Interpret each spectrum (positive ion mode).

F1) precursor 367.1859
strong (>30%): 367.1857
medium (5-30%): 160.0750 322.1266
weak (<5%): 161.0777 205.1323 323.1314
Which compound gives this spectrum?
Tentatively CN(C)CCc1c[nH]c2ccc(OC3OC(CO)C(O)C(O)C3O)cc12 or a related isomer (C18H26N2O6, [M+H]+). Estimated probability 0.54. Observed at 0.7 min.
Possible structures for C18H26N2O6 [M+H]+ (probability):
54% CN(C)CCc1c[nH]c2ccc(OC3OC(CO)C(O)C(O)C3O)cc12
18% CN(C)CCc1c[nH]c2cc(OC3OC(CO)C(O)C(O)C3O)ccc12
28% other
Peaks:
m/z 367.1857 precursor
m/z 322.1266 C16H20NO6+ (C2H7N lost)
m/z 205.1323 C12H17N2O+ (C6H10O5 lost)
m/z 160.0750 C10H10NO+

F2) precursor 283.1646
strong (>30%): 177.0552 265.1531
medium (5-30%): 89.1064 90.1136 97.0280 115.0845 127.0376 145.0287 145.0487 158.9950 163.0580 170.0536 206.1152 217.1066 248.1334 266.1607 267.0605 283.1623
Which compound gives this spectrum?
Likely formula C14H22N2O4 ([M+H]+, ion C14H23N2O4+). Estimated probability 0.84. Observed at 0.7 min.
Possible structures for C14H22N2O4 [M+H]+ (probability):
19% COc1cc(C(O)CC(=O)NCCCCN)ccc1O (in silico)
3% COC1=CC(O)(CCC(=O)NCCCCN)C=CC1=O (in silico)
78% other
Peaks:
m/z 283.1623 precursor
m/z 265.1531 C14H21N2O3+ (H2O lost)
m/z 206.1152 C12H16NO2+ (C2H7NO2 lost)
m/z 145.0487 C6H9O4+ (C8H14N2 lost)
m/z 145.0287 C9H5O2+ (C5H18N2O2 lost)
m/z 127.0376 C6H7O3+ (C8H16N2O lost)
m/z 97.0280 C5H5O2+ (C9H18N2O2 lost)
m/z 89.1064 C4H13N2+ (C10H10O4 lost)

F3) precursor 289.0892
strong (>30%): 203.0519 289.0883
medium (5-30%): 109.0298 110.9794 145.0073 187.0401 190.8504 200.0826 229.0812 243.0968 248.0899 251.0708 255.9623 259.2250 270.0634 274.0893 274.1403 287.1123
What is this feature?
Ion formula C10H18NaO8+; adduct and structure open. A better scan would help confirm this. Observed at 0.7 min.

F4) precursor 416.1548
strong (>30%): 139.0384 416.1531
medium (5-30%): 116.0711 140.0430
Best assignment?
Likely formula C18H25NO10 ([M+H]+, ion C18H26NO10+). Likely class: Carboxylic acids and derivatives. Estimated probability 0.87. Observed at 0.7 min.
Peaks:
m/z 139.0384 C7H7O3+
m/z 116.0711 C5H10NO2+

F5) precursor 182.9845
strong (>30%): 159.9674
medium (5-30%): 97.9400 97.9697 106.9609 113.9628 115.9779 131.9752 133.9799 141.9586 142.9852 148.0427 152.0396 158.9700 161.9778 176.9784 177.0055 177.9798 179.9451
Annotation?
Likely inorganic or metal-containing ion. Estimated probability 0.80. Observed at 0.7 min.

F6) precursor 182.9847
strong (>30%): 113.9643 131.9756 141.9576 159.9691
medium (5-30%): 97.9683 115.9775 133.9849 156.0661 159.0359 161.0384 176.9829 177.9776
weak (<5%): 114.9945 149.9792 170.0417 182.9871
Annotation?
Likely inorganic or metal-containing ion. Estimated probability 0.80. Observed at 0.8 min.

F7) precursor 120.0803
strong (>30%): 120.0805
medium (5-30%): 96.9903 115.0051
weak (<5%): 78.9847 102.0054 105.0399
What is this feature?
Ion formula probably C8H10N+. A better scan would help confirm this. Observed at 0.8 min.

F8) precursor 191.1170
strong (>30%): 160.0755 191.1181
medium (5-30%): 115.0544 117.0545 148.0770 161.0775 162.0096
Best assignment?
Likely formula C11H14N2O ([M+H]+, ion C11H15N2O+). Likely class: Indoles and derivatives. A better scan would help confirm this. Estimated probability 0.91. Observed at 0.8 min.
Possible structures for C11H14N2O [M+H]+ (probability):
22% N-Methylserotonin, CNCCc1c[nH]c2ccc(O)cc12
6% Norpsilocin, CNCCc1c[nH]c2cccc(O)c12
4% alline, CN1CCC2(O)c3ccccc3NC12
68% other
Peaks:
m/z 191.1181 precursor
m/z 160.0755 C10H10NO+ (CH5N lost)
m/z 115.0544 C9H7+ (C2H8N2O lost)

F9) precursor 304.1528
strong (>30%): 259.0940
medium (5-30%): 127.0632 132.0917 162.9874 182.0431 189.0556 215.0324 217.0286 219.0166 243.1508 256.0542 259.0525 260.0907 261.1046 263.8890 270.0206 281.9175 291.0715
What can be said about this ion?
Ion formula probably C17H22NO4+. A better scan would help confirm this. Estimated probability 0.88. Observed at 0.8 min.
Peaks:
m/z 260.0907 C14H14NO4+ (C3H8 lost)
m/z 259.0940 C15H15O4+ (C2H7N lost)
m/z 189.0556 C11H9O3+ (C6H13NO lost)
m/z 182.0431 C8H8NO4+ (C9H14 lost)

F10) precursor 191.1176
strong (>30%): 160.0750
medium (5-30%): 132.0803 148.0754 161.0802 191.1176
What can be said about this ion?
Likely N-Methylserotonin, CNCCc1c[nH]c2ccc(O)cc12 (C11H14N2O, [M+H]+). Likely class: Indoles and derivatives. Estimated probability 0.77. Observed at 0.8 min.
Possible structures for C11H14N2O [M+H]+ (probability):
77% N-Methylserotonin, CNCCc1c[nH]c2ccc(O)cc12
23% other
Peaks:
m/z 191.1176 precursor
m/z 160.0750 C10H10NO+ (CH5N lost)
m/z 148.0754 C9H10NO+ (C2H5N lost)
m/z 132.0803 C9H10N+ (C2H5NO lost)

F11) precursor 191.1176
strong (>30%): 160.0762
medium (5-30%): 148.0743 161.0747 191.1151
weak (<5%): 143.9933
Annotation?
Likely formula C11H14N2O ([M+H]+, ion C11H15N2O+). Likely class: Indoles and derivatives. A better scan would help confirm this. Estimated probability 0.93. Observed at 0.8 min.
Possible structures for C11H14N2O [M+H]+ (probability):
22% N-Methylserotonin, CNCCc1c[nH]c2ccc(O)cc12
6% Norpsilocin, CNCCc1c[nH]c2cccc(O)c12
4% alline, CN1CCC2(O)c3ccccc3NC12
68% other
Peaks:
m/z 191.1151 precursor
m/z 160.0762 C10H10NO+ (CH5N lost)
m/z 148.0743 C9H10NO+ (C2H5N lost)

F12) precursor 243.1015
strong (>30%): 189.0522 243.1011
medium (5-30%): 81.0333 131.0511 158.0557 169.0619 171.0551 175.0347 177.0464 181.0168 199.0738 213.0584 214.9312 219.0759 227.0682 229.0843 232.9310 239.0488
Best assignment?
Likely formula C15H14O3 ([M+H]+, ion C15H15O3+). Observed at 0.8 min.

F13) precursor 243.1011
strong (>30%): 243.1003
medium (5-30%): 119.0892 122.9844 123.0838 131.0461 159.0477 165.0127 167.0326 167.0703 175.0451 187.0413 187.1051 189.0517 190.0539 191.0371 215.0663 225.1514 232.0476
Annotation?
Ion formula C15H15O3+; adduct and structure open. A better scan would help confirm this. Observed at 0.9 min.

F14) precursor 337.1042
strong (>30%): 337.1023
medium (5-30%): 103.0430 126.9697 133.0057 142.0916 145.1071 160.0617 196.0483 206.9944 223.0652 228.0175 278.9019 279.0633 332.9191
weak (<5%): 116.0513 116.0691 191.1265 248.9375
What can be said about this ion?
Ion formula probably C18H18NaO5+. This ion alone may not settle the call. Observed at 0.9 min.

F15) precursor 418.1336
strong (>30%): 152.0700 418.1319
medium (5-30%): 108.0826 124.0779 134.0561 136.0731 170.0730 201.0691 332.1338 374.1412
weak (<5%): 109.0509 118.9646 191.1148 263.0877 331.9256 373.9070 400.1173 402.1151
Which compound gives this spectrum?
Ion formula probably C17H24NO11+. Estimated probability 0.58. Observed at 0.9 min.
Possible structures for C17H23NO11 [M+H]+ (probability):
38% Cc1ncc(COC2OC(COC(=O)CC(=O)O)C(O)C(O)C2O)c(CO)c1O
62% other
Peaks:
m/z 418.1319 precursor
m/z 374.1412 C16H24NO9+ (CO2 lost)
m/z 332.1338 C14H22NO8+ (C3H2O3 lost)
m/z 201.0691 C16H9+
m/z 152.0700 C8H10NO2+

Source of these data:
Species: Citrus sinensis
MS platform: maXis 4G
Preparation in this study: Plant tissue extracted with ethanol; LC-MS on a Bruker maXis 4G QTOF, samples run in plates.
Hlb disease rating: 3
Material: Budwood
Genotype: rootstock: Cleopatra Mandarin
Strain: Temple
Data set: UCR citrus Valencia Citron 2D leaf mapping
